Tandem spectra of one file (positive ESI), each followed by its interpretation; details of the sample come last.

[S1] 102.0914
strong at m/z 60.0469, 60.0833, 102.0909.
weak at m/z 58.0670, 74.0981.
Tentative composition C5H12NO+. Eluted at 605 s.

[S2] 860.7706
strong at m/z 860.7682 [C54H102NO6+ precursor].
weak at m/z 133.0822, 249.2202 [C17H29O+], 530.1674, 535.4942, 537.4917 [C34H65O4+], 561.4619, 561.4988, 563.4804, 563.4960 [C36H67O4+], 563.5121, 573.4783, 575.4918, 575.5311, 589.5247, 589.5477 [C39H73O3+], 591.5269 [C38H71O4+], 603.5302 [C39H71O4+], 603.5455, 756.7592 [C51H98NO2+], 800.4240, 800.4656, 800.4777, 801.0918, 816.8723, 843.6257, 843.7158, 858.0138.
Tentative composition C54H102NO6+. Class: Glycerolipids. Confidence 0.76. Eluted at 621 s.

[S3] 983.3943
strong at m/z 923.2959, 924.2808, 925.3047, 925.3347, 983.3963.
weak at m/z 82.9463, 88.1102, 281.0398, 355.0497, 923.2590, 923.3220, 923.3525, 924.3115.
Mass differences fit C3H9N to 924.3115. Small ions: 88.1102 C5H14N+. Eluted at 629 s.

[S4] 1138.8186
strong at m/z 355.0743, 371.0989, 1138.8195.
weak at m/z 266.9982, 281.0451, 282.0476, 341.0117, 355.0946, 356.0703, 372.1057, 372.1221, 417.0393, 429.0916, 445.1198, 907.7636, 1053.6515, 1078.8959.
Reads as siloxane background ion. Confidence 0.95. Eluted at 640 s.

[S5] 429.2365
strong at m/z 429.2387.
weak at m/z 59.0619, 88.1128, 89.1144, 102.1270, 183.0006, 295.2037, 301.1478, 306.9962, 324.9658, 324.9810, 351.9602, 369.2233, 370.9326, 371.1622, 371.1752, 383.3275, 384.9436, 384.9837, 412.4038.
Small ions: 102.1270 C6H16N+, 88.1128 C5H14N+, 59.0619 C2H7N2+. Eluted at 673 s.

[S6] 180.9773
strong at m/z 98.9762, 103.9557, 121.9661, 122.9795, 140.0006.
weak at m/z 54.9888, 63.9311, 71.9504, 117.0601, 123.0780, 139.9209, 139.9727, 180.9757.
Reads as inorganic or metal-containing ion. Confidence 0.80. Eluted at 674 s.

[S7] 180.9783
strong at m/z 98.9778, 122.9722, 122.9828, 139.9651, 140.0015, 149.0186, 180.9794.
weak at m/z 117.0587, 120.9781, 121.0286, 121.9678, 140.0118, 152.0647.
Reads as inorganic or metal-containing ion. Confidence 0.80. Eluted at 699 s.

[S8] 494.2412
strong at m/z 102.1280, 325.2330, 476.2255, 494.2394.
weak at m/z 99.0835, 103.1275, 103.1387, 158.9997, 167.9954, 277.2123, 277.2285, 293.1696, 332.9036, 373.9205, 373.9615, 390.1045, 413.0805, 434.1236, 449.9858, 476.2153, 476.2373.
Mass differences fit H2O to 476.2255. Small ions: 102.1280 C6H16N+. Eluted at 731 s.

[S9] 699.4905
strong at m/z 579.5281, 601.5191 [C37H70NaO4+], 699.4962 [C37H73NaO8P+ precursor].
weak at m/z 447.2501, 682.4514.
Likely formula C37H73O8P ([M+Na]+, ion C37H73NaO8P+). This scan alone may not settle the call. Confidence 0.74. Eluted at 732 s.

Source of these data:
Sample metadata: method: positive mode QTOF; run type: standard; material: lipid standards
Project: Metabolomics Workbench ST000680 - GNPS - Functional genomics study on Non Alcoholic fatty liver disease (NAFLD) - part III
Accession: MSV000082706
